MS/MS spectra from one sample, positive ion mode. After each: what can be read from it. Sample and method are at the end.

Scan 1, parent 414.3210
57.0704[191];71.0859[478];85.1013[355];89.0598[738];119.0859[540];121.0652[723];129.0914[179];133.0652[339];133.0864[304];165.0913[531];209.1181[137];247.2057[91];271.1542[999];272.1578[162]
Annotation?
[M+NH4]+ of C23H40O5; a weak lead is nonoxynol 4, CCCCCCCCCc1ccc(OCCOCCOCCOCCO)cc1 or something close to it. Retention 5.4 min.
Structure candidates for C23H40O5 [M+NH4]+, most likely first: 0.30 CCCCCCC(C)(C)c1ccc(OCCOCCOCCOCCO)cc1; 0.19 nonoxynol 4, CCCCCCCCCc1ccc(OCCOCCOCCOCCO)cc1; 0.51 other
Annotated peaks: m/z 271.1542 C14H23O5+; m/z 209.1181 C12H17O3+; m/z 165.0913 C10H13O2+; m/z 133.0652 C9H9O+; m/z 129.0914 C7H13O2+; m/z 121.0652 C8H9O+; m/z 119.0859 C9H11+; m/z 85.1013 C6H13+; m/z 71.0859 C5H11+; m/z 57.0704 C4H9+

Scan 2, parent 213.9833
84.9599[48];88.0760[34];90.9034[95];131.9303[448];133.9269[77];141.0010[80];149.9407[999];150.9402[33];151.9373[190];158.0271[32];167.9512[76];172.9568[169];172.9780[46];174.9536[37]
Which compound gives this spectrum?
Reads as inorganic or metal-containing ion. Retention 3.4 min.

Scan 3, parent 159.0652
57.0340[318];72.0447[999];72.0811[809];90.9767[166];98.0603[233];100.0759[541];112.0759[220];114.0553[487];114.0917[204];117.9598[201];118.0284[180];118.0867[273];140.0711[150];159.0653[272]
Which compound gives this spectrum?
Small ions: 114.0553 C5H8NO2+, 98.0603 C5H8NO+, 57.0340 C3H5O+. Retention 5.2 min.

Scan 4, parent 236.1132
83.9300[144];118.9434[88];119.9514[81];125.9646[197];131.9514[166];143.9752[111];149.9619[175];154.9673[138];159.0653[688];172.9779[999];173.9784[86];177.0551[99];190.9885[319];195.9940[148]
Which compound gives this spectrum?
Composition C9H18NO6+; not identified further. Much of the strong signal is not assigned to this ion. Retention 3.6 min.

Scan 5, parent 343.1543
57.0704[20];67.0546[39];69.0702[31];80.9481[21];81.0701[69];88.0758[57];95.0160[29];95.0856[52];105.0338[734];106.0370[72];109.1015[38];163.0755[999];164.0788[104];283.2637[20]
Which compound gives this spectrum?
[M+H]+ of C20H22O5; best candidate, uncertain: Di(propylene glycol) dibenzoate, CC(COCC(C)OC(=O)c1ccccc1)OC(=O)c1ccccc1. Class: Benzene and substituted derivatives. Retention 5.3 min.
Structure candidates for C20H22O5 [M+H]+, most likely first: 0.60 Di(propylene glycol) dibenzoate, CC(COCC(C)OC(=O)c1ccccc1)OC(=O)c1ccccc1; 0.11 2-(2-benzoyloxypropoxy)propyl benzoate, CC(COC(=O)c1ccccc1)OCC(C)OC(=O)c1ccccc1; 0.10 3-(3-benzoyloxypropoxy)propyl benzoate, O=C(OCCCOCCCOC(=O)c1ccccc1)c1ccccc1; 0.09 2-(1-benzoyloxypropan-2-yloxy)propyl benzoate, CC(COC(=O)c1ccccc1)OC(C)COC(=O)c1ccccc1; 0.10 other
Annotated peaks: m/z 163.0755 C10H11O2+; m/z 105.0338 C7H5O+; m/z 95.0856 C7H11+; m/z 81.0701 C6H9+

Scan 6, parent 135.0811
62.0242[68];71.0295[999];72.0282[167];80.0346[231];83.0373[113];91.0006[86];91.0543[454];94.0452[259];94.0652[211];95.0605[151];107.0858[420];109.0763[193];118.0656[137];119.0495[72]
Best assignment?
Best ion formula, uncertain: C9H11O+. Possibly formed in the source. Much of the strong signal is not assigned to this ion. Retention 4.8 min.

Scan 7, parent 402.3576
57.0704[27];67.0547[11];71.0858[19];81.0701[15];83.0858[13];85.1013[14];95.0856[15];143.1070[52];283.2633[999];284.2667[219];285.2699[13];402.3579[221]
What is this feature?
[M]+ of C23H48NO4; a weak lead is 2-hexadecanoyloxyethyl-bis(2-hydroxyethyl)-methylazanium, CCCCCCCCCCCCCCCC(=O)OCC[N+](C)(CCO)CCO or something close to it. Retention 5.3 min.
Structure candidates, most likely first: 0.70 2-hexadecanoyloxyethyl-bis(2-hydroxyethyl)-methylazanium, CCCCCCCCCCCCCCCC(=O)OCC[N+](C)(CCO)CCO as [M]+; 0.03 2-[2-[2-(methylamino)ethoxy]ethoxy]ethyl hexadecanoate, CCCCCCCCCCCCCCCC(=O)OCCOCCOCCNC as [M+H]+; 0.27 other
Annotated peaks: m/z 402.3579 precursor; m/z 283.2633 C18H35O2+; m/z 143.1070 C8H15O2+

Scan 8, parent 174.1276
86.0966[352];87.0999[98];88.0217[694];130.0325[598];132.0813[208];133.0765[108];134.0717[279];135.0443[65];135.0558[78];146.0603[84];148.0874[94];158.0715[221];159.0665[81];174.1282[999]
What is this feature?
Neutral losses: C3H6 to 132.0813. Small ions: 132.0813 C9H10N+. Retention 5.4 min.

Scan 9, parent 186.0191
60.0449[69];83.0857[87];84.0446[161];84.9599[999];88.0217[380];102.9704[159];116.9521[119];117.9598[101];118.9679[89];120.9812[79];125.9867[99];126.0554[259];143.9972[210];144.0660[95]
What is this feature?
No annotation. Retention 3.3 min.

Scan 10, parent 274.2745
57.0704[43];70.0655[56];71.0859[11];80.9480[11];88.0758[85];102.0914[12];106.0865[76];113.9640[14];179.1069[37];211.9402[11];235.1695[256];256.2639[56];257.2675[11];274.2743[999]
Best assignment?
Composition C16H36NO2+; not identified further. Class: Fatty Acyls. Retention 5.2 min.
Annotated peaks: m/z 274.2743 precursor; m/z 256.2639 C16H34NO+; m/z 71.0859 C5H11+; m/z 57.0704 C4H9+

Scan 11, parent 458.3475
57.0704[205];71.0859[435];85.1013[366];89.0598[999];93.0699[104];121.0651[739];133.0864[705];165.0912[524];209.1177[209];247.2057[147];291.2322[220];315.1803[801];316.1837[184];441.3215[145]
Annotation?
[M+NH4]+ of C25H44O6; a weak lead is CCCCCCCCCc1ccc(OCCOCCOCCOCCOCCO)cc1 or something close to it. Class: Benzene and substituted derivatives. Retention 5.4 min.
Structure candidates for C25H44O6 [M+NH4]+, most likely first: 0.28 CCCCCCC(C)(C)c1ccc(OCCOCCOCCOCCOCCO)cc1; 0.14 CCCCCCCCCc1ccc(OCCOCCOCCOCCOCCO)cc1; 0.58 other
Annotated peaks: m/z 441.3215 C25H45O6+; m/z 315.1803 C16H27O6+; m/z 247.2057 C17H27O+; m/z 209.1177 C12H17O3+; m/z 165.0912 C10H13O2+; m/z 121.0651 C8H9O+; m/z 93.0699 C7H9+; m/z 85.1013 C6H13+; m/z 71.0859 C5H11+; m/z 57.0704 C4H9+

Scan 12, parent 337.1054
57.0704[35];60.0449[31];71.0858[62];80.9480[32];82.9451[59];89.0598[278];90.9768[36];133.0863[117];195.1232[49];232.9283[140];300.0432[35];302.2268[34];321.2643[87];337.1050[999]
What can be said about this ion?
Small ions: 133.0863 C6H13O3+, 89.0598 C4H9O2+, 71.0858 C5H11+, 60.0449 C2H6NO+, 57.0704 C4H9+. Possible markers: 133.0863 (polyethylene glycol unit), 89.0598 (polyethylene glycol unit). Retention 5.0 min.

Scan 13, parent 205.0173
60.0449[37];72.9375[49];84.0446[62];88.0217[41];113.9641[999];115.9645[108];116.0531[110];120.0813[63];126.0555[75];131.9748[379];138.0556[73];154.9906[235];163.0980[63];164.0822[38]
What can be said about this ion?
Reads as iron adduct ion (FeC7H9N4+). Retention 4.9 min.

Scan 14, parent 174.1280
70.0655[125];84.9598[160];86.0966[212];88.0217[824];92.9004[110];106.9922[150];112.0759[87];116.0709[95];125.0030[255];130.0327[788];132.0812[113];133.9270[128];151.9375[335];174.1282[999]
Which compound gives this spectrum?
Best ion formula, uncertain: C12H16N+. This spectrum alone may not be enough to confirm it. Much of the strong signal is not assigned to this ion. Retention 3.3 min.

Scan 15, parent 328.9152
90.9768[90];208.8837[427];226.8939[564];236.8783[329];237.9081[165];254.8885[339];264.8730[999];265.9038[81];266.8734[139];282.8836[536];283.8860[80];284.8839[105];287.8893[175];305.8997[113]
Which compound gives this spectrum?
Reads as inorganic or metal-containing ion. Retention 4.1 min.

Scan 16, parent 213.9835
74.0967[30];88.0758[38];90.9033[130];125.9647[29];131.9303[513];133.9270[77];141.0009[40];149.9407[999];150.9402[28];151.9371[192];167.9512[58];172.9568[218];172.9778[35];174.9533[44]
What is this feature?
Reads as inorganic or metal-containing ion. Retention 4.4 min.

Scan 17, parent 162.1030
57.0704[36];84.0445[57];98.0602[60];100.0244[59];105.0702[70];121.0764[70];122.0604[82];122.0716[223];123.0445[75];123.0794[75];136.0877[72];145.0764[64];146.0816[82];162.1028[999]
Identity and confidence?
Best ion formula, uncertain: C9H12N3+. Retention 5.1 min.

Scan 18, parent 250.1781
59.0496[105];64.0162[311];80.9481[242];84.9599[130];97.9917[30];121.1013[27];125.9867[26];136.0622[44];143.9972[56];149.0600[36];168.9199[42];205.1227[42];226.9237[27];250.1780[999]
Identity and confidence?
Composition C13H25NNaO2+; not identified further. Another ion of the same compound would help confirm this. Retention 4.1 min.

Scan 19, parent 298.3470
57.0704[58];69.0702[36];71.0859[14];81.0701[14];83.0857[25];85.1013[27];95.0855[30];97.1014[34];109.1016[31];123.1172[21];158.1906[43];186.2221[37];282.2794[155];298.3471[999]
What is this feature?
Small ions: 158.1906 C10H24N+, 97.1014 C7H13+, 95.0855 C7H11+, 85.1013 C6H13+, 83.0857 C6H11+, 81.0701 C6H9+, 71.0859 C5H11+, 69.0702 C5H9+, 57.0704 C4H9+. Retention 5.3 min.

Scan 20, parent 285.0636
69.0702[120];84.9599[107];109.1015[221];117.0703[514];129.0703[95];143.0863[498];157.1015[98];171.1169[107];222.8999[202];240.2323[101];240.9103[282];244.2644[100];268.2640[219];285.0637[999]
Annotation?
Small ions: 129.0703 C10H9+, 117.0703 C9H9+, 109.1015 C8H13+, 69.0702 C5H9+. Retention 4.5 min.

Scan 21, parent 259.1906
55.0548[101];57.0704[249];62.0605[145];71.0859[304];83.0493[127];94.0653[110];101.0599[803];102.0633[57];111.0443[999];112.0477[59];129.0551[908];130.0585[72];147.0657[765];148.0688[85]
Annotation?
Likely Mono(2-ethylhexyl) adipate, CCCCC(CC)COC(=O)CCCCC(=O)O or a close isomer (C14H26O4, [M+H]+). Class: Fatty Acyls. Retention 5.1 min.
Structure candidates for C14H26O4 [M+H]+, most likely first: 0.40 Mono(2-ethylhexyl) adipate, CCCCC(CC)COC(=O)CCCCC(=O)O; 0.04 Diisobutyl adipate, CC(C)COC(=O)CCCCC(=O)OCC(C)C; 0.56 other
Annotated peaks: m/z 147.0657 C6H11O4+; m/z 129.0551 C6H9O3+; m/z 111.0443 C6H7O2+; m/z 101.0599 C5H9O2+; m/z 83.0493 C5H7O+; m/z 71.0859 C5H11+; m/z 57.0704 C4H9+; m/z 55.0548 C4H7+

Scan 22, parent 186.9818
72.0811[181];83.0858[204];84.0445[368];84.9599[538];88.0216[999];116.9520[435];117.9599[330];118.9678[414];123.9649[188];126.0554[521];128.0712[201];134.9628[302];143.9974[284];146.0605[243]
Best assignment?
No annotation. Retention 4.1 min.

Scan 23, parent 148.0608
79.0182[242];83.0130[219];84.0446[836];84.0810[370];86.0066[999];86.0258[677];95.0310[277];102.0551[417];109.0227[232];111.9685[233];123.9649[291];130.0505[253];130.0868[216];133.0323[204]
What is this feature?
Composition C5H10NO4+; not identified further. Retention 3.3 min.

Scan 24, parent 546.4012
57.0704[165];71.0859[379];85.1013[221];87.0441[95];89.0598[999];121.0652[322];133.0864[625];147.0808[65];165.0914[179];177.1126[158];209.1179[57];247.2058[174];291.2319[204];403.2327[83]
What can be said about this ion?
[M+NH4]+ of C29H52O8; a weak lead is CCCCCCCCCc1ccc(OCCOCCOCCOCCOCCOCCOCCO)cc1 or something close to it. Class: Benzene and substituted derivatives. Retention 5.4 min.
Structure candidates for C29H52O8 [M+NH4]+, most likely first: 0.22 CCCCCCCCCc1ccc(OCCOCCOCCOCCOCCOCCOCCO)cc1; 0.18 CCCCCCC(C)(C)c1ccc(OCCOCCOCCOCCOCCOCCOCCO)cc1; 0.60 other
Annotated peaks: m/z 403.2327 C20H35O8+; m/z 291.2319 C19H31O2+; m/z 247.2058 C17H27O+; m/z 209.1179 C12H17O3+; m/z 165.0914 C10H13O2+; m/z 147.0808 C10H11O+; m/z 121.0652 C8H9O+; m/z 87.0441 C4H7O2+; m/z 85.1013 C6H13+; m/z 71.0859 C5H11+; m/z 57.0704 C4H9+

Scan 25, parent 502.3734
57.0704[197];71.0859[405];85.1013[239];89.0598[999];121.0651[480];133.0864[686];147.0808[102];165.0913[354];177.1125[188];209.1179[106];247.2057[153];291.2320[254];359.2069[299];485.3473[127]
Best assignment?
[M+NH4]+ of C27H48O7; a weak lead is CCCCCCCCCc1ccc(OCCOCCOCCOCCOCCOCCO)cc1 or something close to it. Class: Benzene and substituted derivatives. Retention 5.4 min.
Structure candidates for C27H48O7 [M+NH4]+, most likely first: 0.21 CCCCCCC(C)(C)c1ccc(OCCOCCOCCOCCOCCOCCO)cc1; 0.14 CCCCCCCCCc1ccc(OCCOCCOCCOCCOCCOCCO)cc1; 0.65 other
Annotated peaks: m/z 485.3473 C27H49O7+; m/z 359.2069 C18H31O7+; m/z 247.2057 C17H27O+; m/z 209.1179 C12H17O3+; m/z 165.0913 C10H13O2+; m/z 147.0808 C10H11O+; m/z 121.0651 C8H9O+; m/z 85.1013 C6H13+; m/z 71.0859 C5H11+; m/z 57.0704 C4H9+

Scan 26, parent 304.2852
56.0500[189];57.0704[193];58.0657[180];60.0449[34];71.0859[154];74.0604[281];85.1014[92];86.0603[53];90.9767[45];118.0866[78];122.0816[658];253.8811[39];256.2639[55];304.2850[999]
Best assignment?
[M+H]+ of C17H37NO3; a weak lead is N,N-bis(2-hydroxyethyl)tridecan-1-amine oxide, CCCCCCCCCCCCC[N+]([O-])(CCO)CCO or something close to it. Retention 4.6 min.
Structure candidates for C17H37NO3 [M+H]+, most likely first: 0.51 N,N-bis(2-hydroxyethyl)tridecan-1-amine oxide, CCCCCCCCCCCCC[N+]([O-])(CCO)CCO; 0.03 CCCCCCCCCCCC(C)[N+]([O-])(CCO)CCO (in silico); 0.46 other
Annotated peaks: m/z 304.2850 precursor; m/z 256.2639 C16H34NO+; m/z 122.0816 C4H12NO3+; m/z 118.0866 C5H12NO2+; m/z 86.0603 C4H8NO+; m/z 85.1014 C6H13+; m/z 74.0604 C3H8NO+; m/z 71.0859 C5H11+; m/z 60.0449 C2H6NO+; m/z 58.0657 C3H8N+; m/z 57.0704 C4H9+; m/z 56.0500 C3H6N+

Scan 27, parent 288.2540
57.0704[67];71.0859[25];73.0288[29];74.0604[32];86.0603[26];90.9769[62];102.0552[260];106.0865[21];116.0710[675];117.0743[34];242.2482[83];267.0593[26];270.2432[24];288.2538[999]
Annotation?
Likely 2-(dodecylamino)-3-hydroxybutanoic acid, CCCCCCCCCCCCNC(C(=O)O)C(C)O or a close isomer (C16H33NO3, [M+H]+). Retention 4.5 min.
Structure candidates for C16H33NO3 [M+H]+, most likely first: 0.34 2-(dodecylamino)-3-hydroxybutanoic acid, CCCCCCCCCCCCNC(C(=O)O)C(C)O; 0.06 3-[2-hydroxydodecyl(methyl)amino]propanoic acid, CCCCCCCCCCC(O)CN(C)CCC(=O)O; 0.60 other
Annotated peaks: m/z 288.2538 precursor; m/z 242.2482 C15H32NO+; m/z 116.0710 C5H10NO2+; m/z 102.0552 C4H8NO2+; m/z 74.0604 C3H8NO+; m/z 73.0288 C3H5O2+; m/z 57.0704 C4H9+

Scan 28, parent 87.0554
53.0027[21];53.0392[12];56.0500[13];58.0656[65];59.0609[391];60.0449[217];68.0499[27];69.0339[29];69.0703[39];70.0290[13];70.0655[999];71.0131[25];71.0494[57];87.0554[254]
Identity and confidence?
Ion C3H7N2O+, likely [M+H]+ of C3H6N2O; structure open. Retention 5.4 min.

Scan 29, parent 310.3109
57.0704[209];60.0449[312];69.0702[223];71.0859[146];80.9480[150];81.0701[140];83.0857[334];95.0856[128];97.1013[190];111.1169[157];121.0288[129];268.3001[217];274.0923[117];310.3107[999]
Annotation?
Best ion formula, uncertain: C20H40NO+. Retention 5.4 min.
Annotated peaks: m/z 310.3107 precursor; m/z 268.3001 C18H38N+; m/z 111.1169 C8H15+; m/z 97.1013 C7H13+; m/z 95.0856 C7H11+; m/z 83.0857 C6H11+; m/z 81.0701 C6H9+; m/z 71.0859 C5H11+; m/z 69.0702 C5H9+; m/z 60.0449 C2H6NO+; m/z 57.0704 C4H9+

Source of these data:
Mass spectrometer: Q-Exactive
Run type: blank
Title: assorted dataset
Tags: hypoxia atherosclerosis sleep apnea
MassIVE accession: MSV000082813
